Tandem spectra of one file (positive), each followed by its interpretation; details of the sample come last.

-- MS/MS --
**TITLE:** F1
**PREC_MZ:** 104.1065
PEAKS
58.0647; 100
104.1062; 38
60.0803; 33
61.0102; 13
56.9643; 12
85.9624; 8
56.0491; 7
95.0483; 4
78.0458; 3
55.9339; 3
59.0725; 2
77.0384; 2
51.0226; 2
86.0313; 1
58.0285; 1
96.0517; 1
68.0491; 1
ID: [M]+ of C5H14NO; best candidate, uncertain: Choline, C[N+](C)(C)CCO. The call may need more than this one scan. It comes off at 174 s.
Annotated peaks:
56.0491 C3H6N+ loss of C2H8O
58.0647 C3H8N+ loss of C2H6O
60.0803 C3H10N+ loss of C2H4O
104.1062 precursor
Candidates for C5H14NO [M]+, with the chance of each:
Choline, C[N+](C)(C)CCO (61%)
not listed (39%)

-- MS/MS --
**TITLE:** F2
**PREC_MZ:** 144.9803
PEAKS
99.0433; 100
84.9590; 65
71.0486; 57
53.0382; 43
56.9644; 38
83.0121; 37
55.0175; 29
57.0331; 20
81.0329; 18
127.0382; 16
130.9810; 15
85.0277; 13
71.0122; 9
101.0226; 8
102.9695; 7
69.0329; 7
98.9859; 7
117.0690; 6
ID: Precursor loses C2H4O2 to 84.9590. Small ions: 83.0121 C4H3O2+. No confident formula. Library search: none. It comes off at 177 s.

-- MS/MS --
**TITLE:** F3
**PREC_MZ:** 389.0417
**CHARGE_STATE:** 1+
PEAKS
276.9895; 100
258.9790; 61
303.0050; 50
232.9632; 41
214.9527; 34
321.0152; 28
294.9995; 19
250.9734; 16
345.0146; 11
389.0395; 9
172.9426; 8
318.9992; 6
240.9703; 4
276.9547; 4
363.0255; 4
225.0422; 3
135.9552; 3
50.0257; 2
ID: Formula candidates: C13H19NaO8PS+ 0.15. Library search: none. It comes off at 180 s.

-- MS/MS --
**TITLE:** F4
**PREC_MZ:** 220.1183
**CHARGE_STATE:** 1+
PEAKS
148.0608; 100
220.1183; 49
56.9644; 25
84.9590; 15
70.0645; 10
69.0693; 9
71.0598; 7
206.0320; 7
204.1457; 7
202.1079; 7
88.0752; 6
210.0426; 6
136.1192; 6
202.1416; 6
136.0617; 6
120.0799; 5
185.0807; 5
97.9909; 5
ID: Likely Zeatin, CC(=CCNc1nc[nH]c2ncnc1-2)CO (C10H13N5O, [M+H]+). It comes off at 190 s.
Annotated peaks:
69.0693 C5H9+
70.0645 C4H8N+
71.0598 C3H7N2+
88.0752 C4H10NO+
120.0799 C8H10N+
148.0608 C6H6N5+ (*CNc1nc[nH]c2ncnc1-2)
185.0807 C10H9N4+ loss of H2O + NH3
202.1079 C10H12N5+ loss of H2O
220.1183 precursor
Candidates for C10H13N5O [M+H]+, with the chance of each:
Zeatin, CC(=CCNc1nc[nH]c2ncnc1-2)CO (72%)
3-ethyl-1-([1,2,4]triazolo[4,3-a]pyrazin-8-yl)azetidin-3-ol, CCC1(O)CN(c2nccn3cnnc23)C1 (6%)
3-ethyl-1-(7H-purin-6-yl)azetidin-3-ol, CCC1(O)CN(c2ncnc3nc[nH]c23)C1 (3%)
1-(7H-purin-6-yl)piperidin-4-ol, OC1CCN(c2ncnc3nc[nH]c23)CC1 (3%)
not listed (16%)

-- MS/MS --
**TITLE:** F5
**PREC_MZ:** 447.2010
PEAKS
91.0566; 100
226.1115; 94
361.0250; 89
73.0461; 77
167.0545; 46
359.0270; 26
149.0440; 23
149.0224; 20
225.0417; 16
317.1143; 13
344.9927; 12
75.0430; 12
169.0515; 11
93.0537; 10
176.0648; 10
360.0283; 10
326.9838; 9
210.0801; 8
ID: Small ions: 93.0537 C3H9O3+, 75.0430 C3H7O2+. No confident formula. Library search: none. It comes off at 196 s.

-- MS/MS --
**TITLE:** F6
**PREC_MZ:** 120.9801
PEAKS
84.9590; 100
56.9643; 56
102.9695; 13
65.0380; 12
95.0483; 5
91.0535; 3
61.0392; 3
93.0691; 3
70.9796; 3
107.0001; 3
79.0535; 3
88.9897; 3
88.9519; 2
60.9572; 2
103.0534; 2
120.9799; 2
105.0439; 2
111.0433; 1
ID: Reads as calcium adduct ion (CaCH5O4+). It comes off at 202 s.

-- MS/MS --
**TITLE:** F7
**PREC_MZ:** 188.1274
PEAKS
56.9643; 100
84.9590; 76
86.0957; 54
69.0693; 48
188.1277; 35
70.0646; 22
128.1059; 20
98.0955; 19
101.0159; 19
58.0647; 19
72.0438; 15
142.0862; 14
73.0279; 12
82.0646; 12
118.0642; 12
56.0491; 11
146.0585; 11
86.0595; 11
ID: Composition C9H18NO3+; not identified further. Possibly formed in the source. It comes off at 224 s.
Annotated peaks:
56.0491 C3H6N+
58.0647 C3H8N+
69.0693 C5H9+
70.0646 C4H8N+
72.0438 C3H6NO+
73.0279 C3H5O2+
82.0646 C5H8N+
86.0595 C4H8NO+
86.0957 C5H12N+
98.0955 C6H12N+ loss of C3H6O3
118.0642 C8H8N+ loss of CH10O3
128.1059 C7H14NO+ loss of C2H4O2
142.0862 C7H12NO2+ loss of C2H6O
188.1277 precursor

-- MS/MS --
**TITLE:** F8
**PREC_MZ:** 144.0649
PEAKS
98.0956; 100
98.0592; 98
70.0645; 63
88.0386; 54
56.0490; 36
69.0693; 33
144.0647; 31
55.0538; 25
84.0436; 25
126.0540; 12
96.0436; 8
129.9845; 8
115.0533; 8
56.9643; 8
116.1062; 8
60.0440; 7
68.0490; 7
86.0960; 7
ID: Composition C6H10NO3+; not identified further. It comes off at 235 s.
Annotated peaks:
55.0538 C4H7+ loss of C2H3NO3
56.0490 C3H6N+ loss of C3H4O3
60.0440 C2H6NO+ loss of C4H4O2
68.0490 C4H6N+ loss of C2H4O3
69.0693 C5H9+ loss of CHNO3
70.0645 C4H8N+ loss of C2H2O3
84.0436 C4H6NO+ loss of C2H4O2
88.0386 C3H6NO2+ loss of C3H4O
96.0436 C5H6NO+ loss of CH4O2
98.0592 C5H8NO+ loss of CH2O2
126.0540 C6H8NO2+ loss of H2O
144.0647 precursor

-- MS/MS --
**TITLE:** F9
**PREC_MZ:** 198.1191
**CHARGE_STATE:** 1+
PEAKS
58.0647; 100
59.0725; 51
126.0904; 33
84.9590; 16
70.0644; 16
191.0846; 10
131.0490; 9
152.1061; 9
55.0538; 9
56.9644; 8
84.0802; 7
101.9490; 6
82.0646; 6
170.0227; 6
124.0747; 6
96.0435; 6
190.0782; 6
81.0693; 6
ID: Small ions: 84.0802 C5H10N+, 70.0644 C4H8N+, 58.0647 C3H8N+, 55.0538 C4H7+. Possible markers: 70.0644 (proline immonium). No confident formula. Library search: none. It comes off at 246 s.

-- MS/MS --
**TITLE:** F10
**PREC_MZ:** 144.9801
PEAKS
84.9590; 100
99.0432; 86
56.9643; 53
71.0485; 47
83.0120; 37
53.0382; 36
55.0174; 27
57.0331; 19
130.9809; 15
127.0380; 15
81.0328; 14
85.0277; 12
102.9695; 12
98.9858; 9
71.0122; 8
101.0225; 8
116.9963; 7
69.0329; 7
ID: Precursor loses C2H2O to 102.9695, C2H4O2 to 84.9590. Small ions: 83.0120 C4H3O2+. No confident formula. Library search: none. It comes off at 246 s.

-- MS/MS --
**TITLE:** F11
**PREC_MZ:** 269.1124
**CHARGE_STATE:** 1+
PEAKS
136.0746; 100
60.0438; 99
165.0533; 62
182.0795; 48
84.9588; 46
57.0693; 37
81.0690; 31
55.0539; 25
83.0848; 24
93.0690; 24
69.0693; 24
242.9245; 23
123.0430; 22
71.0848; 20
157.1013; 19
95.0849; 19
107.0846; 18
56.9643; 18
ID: Likely Ser-Tyr, NC(CO)C(=O)NC(Cc1ccc(O)cc1)C(=O)O or a close isomer (C12H16N2O5, [M+H]+). It comes off at 254 s.
Annotated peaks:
55.0539 C4H7+
57.0693 C4H9+
60.0438 C2H6NO+
69.0693 C5H9+
71.0848 C5H11+
81.0690 C6H9+
83.0848 C6H11+
93.0690 C7H9+
95.0849 C7H11+
107.0846 C8H11+
123.0430 C7H7O2+
136.0746 C8H10NO+
165.0533 C9H9O3+
182.0795 C9H12NO3+ loss of C3H5NO2
Candidates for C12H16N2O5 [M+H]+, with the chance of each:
Ser-Tyr, NC(CO)C(=O)NC(Cc1ccc(O)cc1)C(=O)O (35%)
not listed (65%)

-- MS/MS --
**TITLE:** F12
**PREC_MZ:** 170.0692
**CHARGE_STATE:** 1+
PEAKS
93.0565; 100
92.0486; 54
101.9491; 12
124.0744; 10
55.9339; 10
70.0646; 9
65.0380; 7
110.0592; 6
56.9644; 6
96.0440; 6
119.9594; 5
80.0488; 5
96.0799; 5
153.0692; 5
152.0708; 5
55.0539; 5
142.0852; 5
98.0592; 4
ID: Small ions: 124.0744 C7H10NO+, 110.0592 C6H8NO+, 96.0799 C6H10N+, 96.0440 C5H6NO+, 92.0486 C6H6N+, 80.0488 C5H6N+, 65.0380 C5H5+. No confident formula. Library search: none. It comes off at 272 s.

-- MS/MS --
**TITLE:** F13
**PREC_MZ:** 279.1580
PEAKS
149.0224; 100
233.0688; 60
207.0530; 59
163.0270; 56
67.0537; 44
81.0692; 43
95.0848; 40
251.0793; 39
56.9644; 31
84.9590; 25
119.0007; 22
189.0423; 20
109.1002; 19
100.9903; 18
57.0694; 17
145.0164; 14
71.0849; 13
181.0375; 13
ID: Composition C16H23O4+; not identified further. Some main peaks are unassigned, so the spectrum may be mixed. It comes off at 352 s.

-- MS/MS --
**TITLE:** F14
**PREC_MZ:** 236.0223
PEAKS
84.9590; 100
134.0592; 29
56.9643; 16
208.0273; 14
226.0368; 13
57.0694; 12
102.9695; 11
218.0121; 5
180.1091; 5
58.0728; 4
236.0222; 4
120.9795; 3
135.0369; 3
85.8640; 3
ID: Precursor loses CO to 208.0273. Small ions: 57.0694 C4H9+. No confident formula. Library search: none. It comes off at 354 s.

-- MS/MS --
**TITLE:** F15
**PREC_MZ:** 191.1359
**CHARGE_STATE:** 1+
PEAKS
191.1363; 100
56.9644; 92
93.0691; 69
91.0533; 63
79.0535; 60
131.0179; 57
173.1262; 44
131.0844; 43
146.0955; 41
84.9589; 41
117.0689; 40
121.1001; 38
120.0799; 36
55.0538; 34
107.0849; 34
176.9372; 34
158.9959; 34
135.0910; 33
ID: No confident formula. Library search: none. It comes off at 378 s.

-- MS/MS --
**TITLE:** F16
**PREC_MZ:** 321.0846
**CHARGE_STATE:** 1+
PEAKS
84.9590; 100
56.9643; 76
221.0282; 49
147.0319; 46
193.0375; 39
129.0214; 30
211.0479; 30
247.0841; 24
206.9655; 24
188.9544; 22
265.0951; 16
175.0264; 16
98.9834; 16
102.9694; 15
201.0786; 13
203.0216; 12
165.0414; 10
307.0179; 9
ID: Reads as calcium adduct ion (CaC11H21O8+). It comes off at 380 s.

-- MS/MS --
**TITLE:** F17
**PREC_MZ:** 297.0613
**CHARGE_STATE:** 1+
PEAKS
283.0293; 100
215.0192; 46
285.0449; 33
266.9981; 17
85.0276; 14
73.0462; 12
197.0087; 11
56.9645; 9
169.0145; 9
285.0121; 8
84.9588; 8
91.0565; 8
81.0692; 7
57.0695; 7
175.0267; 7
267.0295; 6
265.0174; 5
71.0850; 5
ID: Small ions: 85.0276 C4H5O2+, 81.0692 C6H9+, 71.0850 C5H11+, 57.0695 C4H9+. No confident formula. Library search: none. It comes off at 381 s.

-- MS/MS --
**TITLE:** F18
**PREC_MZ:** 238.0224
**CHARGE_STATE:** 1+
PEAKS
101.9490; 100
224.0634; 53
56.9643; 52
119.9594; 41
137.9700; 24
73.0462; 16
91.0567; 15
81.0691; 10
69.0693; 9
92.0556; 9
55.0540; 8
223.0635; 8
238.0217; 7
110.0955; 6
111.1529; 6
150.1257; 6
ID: No confident formula. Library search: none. It comes off at 382 s.

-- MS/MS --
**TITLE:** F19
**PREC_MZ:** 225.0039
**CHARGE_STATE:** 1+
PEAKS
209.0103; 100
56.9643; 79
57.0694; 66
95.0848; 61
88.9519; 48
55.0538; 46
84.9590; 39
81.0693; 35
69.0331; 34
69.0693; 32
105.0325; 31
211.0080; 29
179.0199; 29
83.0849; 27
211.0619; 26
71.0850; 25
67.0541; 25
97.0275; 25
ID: Small ions: 97.0275 C5H5O2+, 69.0693 C5H9+, 69.0331 C4H5O+, 57.0694 C4H9+. No confident formula. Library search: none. It comes off at 387 s.

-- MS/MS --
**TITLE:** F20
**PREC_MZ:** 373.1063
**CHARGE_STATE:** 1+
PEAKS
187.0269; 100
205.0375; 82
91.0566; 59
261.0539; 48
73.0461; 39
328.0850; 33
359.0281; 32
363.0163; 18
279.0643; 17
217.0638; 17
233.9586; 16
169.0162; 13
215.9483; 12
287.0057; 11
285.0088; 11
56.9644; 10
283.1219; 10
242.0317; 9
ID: Precursor loses CH3NO to 328.0850. No confident formula. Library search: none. It comes off at 393 s.

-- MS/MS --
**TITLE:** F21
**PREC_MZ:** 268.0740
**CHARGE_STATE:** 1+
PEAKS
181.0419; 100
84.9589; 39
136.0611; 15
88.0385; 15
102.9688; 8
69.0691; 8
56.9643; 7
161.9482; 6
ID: C11H14N3O3S+; most likely C11H13N3O3S as [M+H]+. No structure assigned. It comes off at 421 s.
Annotated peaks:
69.0691 C5H9+
88.0385 C3H6NO2+
136.0611 C7H8N2O+•
181.0419 C8H9N2OS+ loss of C3H5NO2
Candidates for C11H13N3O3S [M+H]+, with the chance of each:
Cc1sc2ncn(CC(N)C(=O)O)c(=O)c2c1C (14%)
COc1ccc2nc(SCC(N)C(=O)O)[nH]c2c1 (11%)
not listed (75%)

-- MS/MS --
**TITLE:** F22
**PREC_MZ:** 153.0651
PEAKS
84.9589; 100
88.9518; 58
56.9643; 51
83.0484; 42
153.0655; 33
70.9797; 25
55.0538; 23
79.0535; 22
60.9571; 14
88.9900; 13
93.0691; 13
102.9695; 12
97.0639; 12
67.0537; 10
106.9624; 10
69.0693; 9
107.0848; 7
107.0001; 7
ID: Best ion formula, uncertain: C7H9N2O2+. The call may need more than this one scan. Some main peaks are unassigned, so the spectrum may be mixed. It comes off at 463 s.

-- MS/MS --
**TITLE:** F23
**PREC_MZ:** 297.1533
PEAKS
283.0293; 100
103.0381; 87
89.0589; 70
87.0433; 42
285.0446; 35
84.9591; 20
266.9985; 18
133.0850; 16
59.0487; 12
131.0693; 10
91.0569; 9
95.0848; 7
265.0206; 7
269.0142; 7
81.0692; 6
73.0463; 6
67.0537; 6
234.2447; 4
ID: C12H25O8+; most likely C12H24O8 as [M+H]+. No structure assigned. It comes off at 470 s.
Annotated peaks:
59.0487 C3H7O+
67.0537 C5H7+
81.0692 C6H9+
87.0433 C4H7O2+
89.0589 C4H9O2+
95.0848 C7H11+
103.0381 C4H7O3+
131.0693 C6H11O3+
133.0850 C6H13O3+

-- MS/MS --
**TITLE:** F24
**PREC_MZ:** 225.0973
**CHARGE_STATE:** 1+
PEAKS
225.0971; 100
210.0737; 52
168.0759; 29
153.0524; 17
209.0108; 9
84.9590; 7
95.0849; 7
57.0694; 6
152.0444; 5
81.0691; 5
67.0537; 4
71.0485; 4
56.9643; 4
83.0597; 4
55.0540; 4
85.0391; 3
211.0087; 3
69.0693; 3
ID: [M+H]+ of C9H12N4O3; best candidate, uncertain: Theacrine, Cn1c(=O)c2c(n(C)c1=O)n(C)c(=O)n2C. It comes off at 471 s.
Annotated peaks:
55.0540 C4H7+
57.0694 C4H9+
67.0537 C5H7+
69.0693 C5H9+
71.0485 C4H7O+
81.0691 C6H9+
83.0597 C4H7N2+
85.0391 C3H5N2O+
95.0849 C7H11+
152.0444 C6H6N3O2+ loss of C3H7NO
153.0524 C6H7N3O2+•
168.0759 C7H10N3O2+ loss of C2H3NO
210.0737 C8H10N4O3+•
225.0971 precursor
Candidates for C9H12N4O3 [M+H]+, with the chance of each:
Theacrine, Cn1c(=O)c2c(n(C)c1=O)n(C)c(=O)n2C (59%)
8-methoxy-1,3,7-trimethylpurine-2,6-dione, COc1nc2c(c(=O)n(C)c(=O)n2C)n1C (8%)
8-methoxy-1,3,9-trimethylpurine-2,6-dione, COc1nc2c(=O)n(C)c(=O)n(C)c2n1C (6%)
7-hydroxy-3,5,8-trimethyl-1H-pteridine-2,4-dione, CN1C=C(O)N(C)c2[nH]c(=O)n(C)c(=O)c21 (4%)
not listed (23%)

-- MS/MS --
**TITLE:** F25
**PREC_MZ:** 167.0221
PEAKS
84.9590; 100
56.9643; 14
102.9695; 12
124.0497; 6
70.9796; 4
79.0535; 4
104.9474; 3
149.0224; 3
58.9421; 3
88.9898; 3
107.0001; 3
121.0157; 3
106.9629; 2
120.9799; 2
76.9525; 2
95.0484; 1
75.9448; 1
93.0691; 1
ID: Reads as inorganic or metal-containing ion. It comes off at 499 s.

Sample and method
Organism or sample type: Homo sapiens
Mass spectrometer: Orbitrap Fusion Lumos
Run details: method: C18 HSS T3, positive mode; group: suite 1 material B; extract: cold ethanol protein precipitation; material: plasma (NIST RM 8231 suite)
Dataset: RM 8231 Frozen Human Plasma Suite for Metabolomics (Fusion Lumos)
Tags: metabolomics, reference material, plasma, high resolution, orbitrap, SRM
